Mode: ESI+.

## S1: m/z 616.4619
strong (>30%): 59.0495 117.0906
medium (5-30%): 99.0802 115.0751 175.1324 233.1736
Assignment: [M+NH4]+ of C30H62O11, probably PPG (10), CC(O)COC(C)COC(C)COC(C)COC(C)COC(C)COC(C)COC(C)COC(C)COC(C)CO. Class: Organooxygen compounds. Eluted at 498 s.
Candidates for C30H62O11 [M+NH4]+, with the chance of each: PPG (10), CC(O)COC(C)COC(C)COC(C)COC(C)COC(C)COC(C)COC(C)COC(C)COC(C)CO (80%); CC(O)COC(C)COC(C)COC(C)COC(C)COCC(C)OCC(C)OCC(C)OCC(C)OCC(C)O (6%); other (14%)
Peak formulas, by exact mass: 59.0495 = C3H7O+; 99.0802 = C6H11O+; 115.0751 = C6H11O2+; 117.0906 = C6H13O2+; 175.1324 = C9H19O3+; 233.1736 = C12H25O4+

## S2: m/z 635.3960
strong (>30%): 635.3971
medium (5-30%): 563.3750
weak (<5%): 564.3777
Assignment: C30H60NaO12+; most likely C30H60O12 as [M+Na]+. No structure assigned. Another ion of the same compound would help confirm this. Eluted at 500 s.

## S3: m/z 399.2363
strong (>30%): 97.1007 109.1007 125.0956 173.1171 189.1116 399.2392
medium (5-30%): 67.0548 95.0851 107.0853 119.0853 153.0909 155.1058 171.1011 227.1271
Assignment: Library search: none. Tentative formulas, best first: C21H35O7+ (90% of fragment height). Under C21H35O7+: fragment formulas: 227.1271 C12H19O4+, 189.1116 C9H17O4+, 173.1171 C9H17O3+, 171.1011 C9H15O3+, 155.1058 C9H15O2+, 153.0909 C9H13O2+, 125.0956 C8H13O+, 119.0853 C9H11+, 109.1007 C8H13+, 107.0853 C8H11+, 97.1007 C7H13+, 95.0851 C7H11+, 67.0548 C5H7+. Eluted at 502 s.

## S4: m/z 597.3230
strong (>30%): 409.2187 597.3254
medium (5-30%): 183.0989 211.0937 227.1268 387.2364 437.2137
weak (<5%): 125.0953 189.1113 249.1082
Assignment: Tentative composition C29H50NaO11+. Eluted at 503 s.
Peak formulas, by exact mass: 125.0953 = C8H13O+; 183.0989 = C8H16NaO3+; 189.1113 = C9H17O4+; 211.0937 = C9H16NaO4+; 227.1268 = C12H19O4+; 249.1082 = C12H18NaO4+; 387.2364 = C20H35O7+; 409.2187 = C20H34NaO7+; 437.2137 = C21H34NaO8+; 597.3254 = precursor

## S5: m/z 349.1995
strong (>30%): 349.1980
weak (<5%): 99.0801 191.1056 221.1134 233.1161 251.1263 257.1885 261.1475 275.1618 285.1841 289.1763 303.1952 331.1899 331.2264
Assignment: C20H29O5+; most likely C20H28O5 as [M+H]+. No structure assigned. Eluted at 506 s.
Peak formulas, by exact mass: 99.0801 = C6H11O+; 191.1056 = C12H15O2+; 233.1161 = C14H17O3+; 251.1263 = C14H19O4+ (C6H10O lost); 257.1885 = C18H25O+ (C2H4O4 lost); 261.1475 = C16H21O3+ (C4H8O2 lost); 285.1841 = C19H25O2+ (CH2O2 + H2O lost); 303.1952 = C19H27O3+ (CH2O2 lost); 331.1899 = C20H27O4+ (H2O lost); 349.1980 = precursor

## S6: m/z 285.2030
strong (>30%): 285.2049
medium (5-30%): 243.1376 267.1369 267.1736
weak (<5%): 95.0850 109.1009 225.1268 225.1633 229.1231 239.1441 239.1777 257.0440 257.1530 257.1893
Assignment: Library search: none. No confident formula. Eluted at 508 s.

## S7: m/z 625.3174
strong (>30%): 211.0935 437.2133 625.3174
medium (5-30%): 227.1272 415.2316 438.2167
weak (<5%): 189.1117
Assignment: Tentative composition C30H50NaO12+. Eluted at 508 s.
Peak formulas, by exact mass: 189.1117 = C9H17O4+; 211.0935 = C9H16NaO4+; 227.1272 = C12H19O4+; 415.2316 = C21H35O8+; 437.2133 = C21H34NaO8+; 625.3174 = precursor

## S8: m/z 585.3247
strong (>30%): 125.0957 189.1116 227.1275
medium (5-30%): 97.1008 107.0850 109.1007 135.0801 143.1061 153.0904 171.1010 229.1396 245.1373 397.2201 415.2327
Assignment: Tentative composition C30H49O11+. Eluted at 509 s.
Peak formulas, by exact mass: 97.1008 = C7H13+; 107.0850 = C8H11+; 109.1007 = C8H13+; 125.0957 = C8H13O+; 135.0801 = C9H11O+; 143.1061 = C8H15O2+; 153.0904 = C9H13O2+; 171.1010 = C9H15O3+; 189.1116 = C9H17O4+; 227.1275 = C12H19O4+; 245.1373 = C12H21O5+; 397.2201 = C21H33O7+; 415.2327 = C21H35O8+

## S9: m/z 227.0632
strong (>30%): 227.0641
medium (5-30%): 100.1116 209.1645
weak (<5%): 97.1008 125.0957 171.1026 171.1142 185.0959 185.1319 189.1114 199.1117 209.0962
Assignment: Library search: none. No confident formula. Eluted at 512 s.

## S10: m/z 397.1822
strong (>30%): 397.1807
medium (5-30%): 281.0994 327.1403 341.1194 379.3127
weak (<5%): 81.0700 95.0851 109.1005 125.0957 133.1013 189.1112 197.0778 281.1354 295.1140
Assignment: Tentative composition C18H30NaO8+. Eluted at 514 s.
Peak formulas, by exact mass: 81.0700 = C6H9+; 95.0851 = C7H11+; 109.1005 = C8H13+; 125.0957 = C8H13O+; 133.1013 = C10H13+; 189.1112 = C9H17O4+; 197.0778 = C8H14NaO4+; 281.0994 = C12H18NaO6+; 281.1354 = C13H22NaO5+; 295.1140 = C13H20NaO6+; 327.1403 = C14H24NaO7+ (C4H6O lost); 341.1194 = C14H22NaO8+ (C4H8 lost); 397.1807 = precursor

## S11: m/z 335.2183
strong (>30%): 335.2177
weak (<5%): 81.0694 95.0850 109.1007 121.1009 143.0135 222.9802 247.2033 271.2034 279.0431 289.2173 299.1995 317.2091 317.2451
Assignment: Tentative composition C18H32NaO4+. Eluted at 515 s.
Peak formulas, by exact mass: 81.0694 = C6H9+; 95.0850 = C7H11+; 109.1007 = C8H13+; 121.1009 = C9H13+; 247.2033 = C15H28NaO+ (C3H4O3 lost); 271.2034 = C17H28NaO+ (CH2O2 + H2O lost); 335.2177 = precursor

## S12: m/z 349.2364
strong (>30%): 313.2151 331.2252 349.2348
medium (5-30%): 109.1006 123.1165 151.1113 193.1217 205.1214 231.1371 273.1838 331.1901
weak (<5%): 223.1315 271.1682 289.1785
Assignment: Tentatively Cannabiripsol, CCCCCc1cc(O)c2c(c1)OC(C)(C)C1CCC(C)(O)C(O)C21 or a related isomer (C21H32O4, [M+H]+). Eluted at 521 s.
Candidates for C21H32O4 [M+H]+, with the chance of each: Cannabiripsol, CCCCCc1cc(O)c2c(c1)OC(C)(C)C1CCC(C)(O)C(O)C21 (41%); other (59%)
Peak formulas, by exact mass: 109.1006 = C8H13+; 123.1165 = C9H15+; 151.1113 = C10H15O+; 193.1217 = C12H17O2+; 205.1214 = C13H17O2+; 223.1315 = C13H19O3+; 231.1371 = C15H19O2+; 271.1682 = C18H23O2+ (C3H10O2 lost); 273.1838 = C18H25O2+ (C3H8O2 lost); 289.1785 = C18H25O3+ (C3H8O lost); 313.2151 = C21H29O2+ (2 H2O lost); 331.2252 = C21H31O3+ (H2O lost); 349.2348 = precursor

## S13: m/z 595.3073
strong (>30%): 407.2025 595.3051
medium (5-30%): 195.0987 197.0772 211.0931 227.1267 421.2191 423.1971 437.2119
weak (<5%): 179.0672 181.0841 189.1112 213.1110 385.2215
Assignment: Tentative composition C29H48NaO11+. Eluted at 521 s.
Peak formulas, by exact mass: 179.0672 = C8H12NaO3+; 189.1112 = C9H17O4+; 195.0987 = C9H16NaO3+; 197.0772 = C8H14NaO4+; 211.0931 = C9H16NaO4+; 213.1110 = C11H17O4+; 227.1267 = C12H19O4+; 385.2215 = C20H33O7+; 407.2025 = C20H32NaO7+; 421.2191 = C21H34NaO7+; 423.1971 = C20H32NaO8+; 437.2119 = C21H34NaO8+; 595.3051 = precursor

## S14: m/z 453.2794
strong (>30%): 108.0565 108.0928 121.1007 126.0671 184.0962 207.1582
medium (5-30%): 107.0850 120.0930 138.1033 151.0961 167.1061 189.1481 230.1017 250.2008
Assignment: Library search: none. Tentative formulas, best first: C20H41N2O9+ (100% of fragment height). Mass differences fit C8H13NO5 to 250.2008. By mass alone: 151.0961 C6H15O4+, 121.1007 C9H13+, 107.0850 C8H11+. Eluted at 524 s.

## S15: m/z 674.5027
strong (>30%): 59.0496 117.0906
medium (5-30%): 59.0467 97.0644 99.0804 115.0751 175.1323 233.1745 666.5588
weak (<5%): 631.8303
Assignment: [M+NH4]+ of C33H68O12, probably PPG (11), CC(O)COC(C)COC(C)COC(C)COC(C)COC(C)COC(C)COC(C)COC(C)COC(C)COC(C)CO. Class: Organooxygen compounds. Eluted at 525 s.
Candidates for C33H68O12 [M+NH4]+, with the chance of each: PPG (11), CC(O)COC(C)COC(C)COC(C)COC(C)COC(C)COC(C)COC(C)COC(C)COC(C)COC(C)CO (87%); other (13%)
Peak formulas, by exact mass: 59.0496 = C3H7O+; 97.0644 = C6H9O+; 99.0804 = C6H11O+; 115.0751 = C6H11O2+; 117.0906 = C6H13O2+; 175.1323 = C9H19O3+; 233.1745 = C12H25O4+

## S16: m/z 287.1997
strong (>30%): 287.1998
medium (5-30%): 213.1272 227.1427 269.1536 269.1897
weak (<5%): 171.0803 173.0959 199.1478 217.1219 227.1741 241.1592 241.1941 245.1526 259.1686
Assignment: Ion formula C19H27O2+; adduct and structure open. A better scan would help confirm this. Eluted at 532 s.
Peak formulas, by exact mass: 171.0803 = C12H11O+; 173.0959 = C12H13O+; 199.1478 = C15H19+ (C4H8O2 lost); 213.1272 = C15H17O+ (C4H10O lost); 217.1219 = C14H17O2+ (C5H10 lost); 227.1427 = C16H19O+ (C3H8O lost); 241.1941 = C18H25+ (CH2O2 lost); 245.1526 = C16H21O2+ (C3H6 lost); 259.1686 = C17H23O2+ (C2H4 lost); 269.1897 = C19H25O+ (H2O lost); 287.1998 = precursor

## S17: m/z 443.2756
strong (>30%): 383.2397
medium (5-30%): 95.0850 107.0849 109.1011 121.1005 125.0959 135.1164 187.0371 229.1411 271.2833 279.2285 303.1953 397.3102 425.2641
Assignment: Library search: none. No confident formula. By mass alone: 135.1164 C10H15+, 125.0959 C8H13O+, 121.1005 C9H13+, 109.1011 C8H13+, 107.0849 C8H11+, 95.0850 C7H11+. Eluted at 532 s.

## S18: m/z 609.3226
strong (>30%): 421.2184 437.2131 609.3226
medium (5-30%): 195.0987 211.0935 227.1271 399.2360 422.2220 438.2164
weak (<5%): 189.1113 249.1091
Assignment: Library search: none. No confident formula. Eluted at 533 s.

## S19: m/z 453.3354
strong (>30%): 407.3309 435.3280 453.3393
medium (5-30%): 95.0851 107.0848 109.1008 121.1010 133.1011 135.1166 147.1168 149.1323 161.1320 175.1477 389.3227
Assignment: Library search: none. No confident formula. Mass differences fit CH2O2 to 407.3309. By mass alone: 161.1320 C12H17+, 149.1323 C11H17+, 147.1168 C11H15+, 135.1166 C10H15+, 133.1011 C10H13+, 121.1010 C9H13+, 109.1008 C8H13+, 107.0848 C8H11+, 95.0851 C7H11+. Eluted at 539 s.

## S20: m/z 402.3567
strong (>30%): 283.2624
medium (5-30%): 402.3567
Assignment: [M]+ of C23H48NO4; probably 2-hexadecanoyloxyethyl-bis(2-hydroxyethyl)-methylazanium, CCCCCCCCCCCCCCCC(=O)OCC[N+](C)(CCO)CCO or a near isomer. Eluted at 552 s.
Candidates, with the chance of each: 2-hexadecanoyloxyethyl-bis(2-hydroxyethyl)-methylazanium, CCCCCCCCCCCCCCCC(=O)OCC[N+](C)(CCO)CCO as [M]+ (70%); 2-[2-[2-(methylamino)ethoxy]ethoxy]ethyl hexadecanoate, CCCCCCCCCCCCCCCC(=O)OCCOCCOCCNC as [M+H]+ (5%); other (25%)
Peak formulas, by exact mass: 283.2624 = C18H35O2+; 402.3567 = precursor

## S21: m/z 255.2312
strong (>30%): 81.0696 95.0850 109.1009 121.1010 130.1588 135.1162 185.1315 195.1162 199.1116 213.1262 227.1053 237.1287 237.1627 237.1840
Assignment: Tentative composition C16H31O2+. Eluted at 553 s.

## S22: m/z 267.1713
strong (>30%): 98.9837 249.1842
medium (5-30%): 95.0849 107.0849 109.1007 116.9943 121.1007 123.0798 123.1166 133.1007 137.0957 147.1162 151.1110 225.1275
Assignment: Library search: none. No confident formula. By mass alone: 151.1110 C10H15O+, 147.1162 C11H15+, 137.0957 C9H13O+, 133.1007 C10H13+, 123.1166 C9H15+, 123.0798 C8H11O+, 121.1007 C9H13+, 109.1007 C8H13+, 107.0849 C8H11+, 95.0849 C7H11+. Eluted at 554 s.

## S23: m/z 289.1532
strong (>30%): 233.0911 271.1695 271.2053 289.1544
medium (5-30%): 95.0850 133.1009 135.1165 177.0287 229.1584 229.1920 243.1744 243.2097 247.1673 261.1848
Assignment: [M+Na]+ of C12H27O4P; probably Tributyl phosphate, CCCCOP(=O)(OCCCC)OCCCC or a near isomer. Eluted at 554 s.

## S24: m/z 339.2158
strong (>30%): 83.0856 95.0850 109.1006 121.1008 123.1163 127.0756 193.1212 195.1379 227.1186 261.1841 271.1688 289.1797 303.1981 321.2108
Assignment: Tentative composition C19H31O5+. Eluted at 556 s.
Candidates for C19H30O5 [M+H]+, with the chance of each: COC(=O)C=C(C)C=C(C)CC(C)CCCCC1OC(=O)C1CO (14%); other (86%)
Peak formulas, by exact mass: 83.0856 = C6H11+; 95.0850 = C7H11+; 109.1006 = C8H13+; 121.1008 = C9H13+; 123.1163 = C9H15+; 127.0756 = C7H11O2+; 193.1212 = C12H17O2+; 195.1379 = C12H19O2+; 261.1841 = C17H25O2+ (C2H6O3 lost); 271.1688 = C18H23O2+ (CH8O3 lost); 289.1797 = C18H25O3+ (CH6O2 lost)

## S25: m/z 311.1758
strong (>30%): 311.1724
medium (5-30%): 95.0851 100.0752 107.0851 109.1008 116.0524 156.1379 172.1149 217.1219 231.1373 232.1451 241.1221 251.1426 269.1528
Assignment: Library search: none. No confident formula. By mass alone: 156.1379 C9H18NO+, 109.1008 C8H13+, 107.0851 C8H11+, 100.0752 C5H10NO+, 95.0851 C7H11+. Eluted at 559 s.

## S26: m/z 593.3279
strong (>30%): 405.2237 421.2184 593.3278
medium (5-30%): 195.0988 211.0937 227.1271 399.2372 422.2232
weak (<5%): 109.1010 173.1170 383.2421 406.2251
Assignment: Tentative composition C30H50NaO10+. Eluted at 559 s.
Peak formulas, by exact mass: 109.1010 = C8H13+; 173.1170 = C9H17O3+; 195.0988 = C9H16NaO3+; 211.0937 = C9H16NaO4+; 227.1271 = C12H19O4+; 383.2421 = C21H35O6+; 399.2372 = C21H35O7+; 405.2237 = C21H34NaO6+; 421.2184 = C21H34NaO7+; 593.3278 = precursor

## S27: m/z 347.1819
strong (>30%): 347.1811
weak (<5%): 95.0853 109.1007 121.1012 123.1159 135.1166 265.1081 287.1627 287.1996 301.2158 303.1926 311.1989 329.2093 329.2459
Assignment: C18H28NaO5+; most likely C18H28O5 as [M+Na]+. No structure assigned. Eluted at 561 s.
Candidates for C18H28O5 [M+Na]+, with the chance of each: Hymeglusin, CC(=CC(=O)O)C=C(C)CC(C)CCCCC1OC(=O)C1CO (23%); other (77%)
Peak formulas, by exact mass: 95.0853 = C7H11+; 109.1007 = C8H13+; 121.1012 = C9H13+; 123.1159 = C9H15+; 135.1166 = C10H15+; 287.1627 = C18H23O3+ (H5NaO2 lost); 303.1926 = C17H28NaO3+ (CO2 lost); 347.1811 = precursor

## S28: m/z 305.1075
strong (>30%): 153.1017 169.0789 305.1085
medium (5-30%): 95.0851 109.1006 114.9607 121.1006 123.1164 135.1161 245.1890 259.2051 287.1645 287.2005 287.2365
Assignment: [M+H]+ of C12H21N2O3PS; best candidate, uncertain: diazinon, CCOP(=S)(OCC)Oc1cc(C)nc(C(C)C)n1. Eluted at 561 s.

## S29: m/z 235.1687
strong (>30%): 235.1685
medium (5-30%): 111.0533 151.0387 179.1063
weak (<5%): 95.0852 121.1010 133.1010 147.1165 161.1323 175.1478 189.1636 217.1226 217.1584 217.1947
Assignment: C15H23O2+; most likely C15H22O2 as [M+H]+. No structure assigned. Eluted at 563 s.

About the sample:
Source given for the study: environmental samples
Mass spectrometer: LTQ Orbitrap Elite
Preparation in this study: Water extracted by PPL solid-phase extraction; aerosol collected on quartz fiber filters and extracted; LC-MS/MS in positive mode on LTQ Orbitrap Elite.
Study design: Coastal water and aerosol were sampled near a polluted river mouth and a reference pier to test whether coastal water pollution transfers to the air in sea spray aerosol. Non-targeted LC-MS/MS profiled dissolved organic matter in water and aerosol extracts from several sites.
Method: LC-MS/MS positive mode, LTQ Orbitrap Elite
Latitude and longitude as deposited: 32.63 N, 117.14 W
Material: aerosol
Setting: coastal air
Project: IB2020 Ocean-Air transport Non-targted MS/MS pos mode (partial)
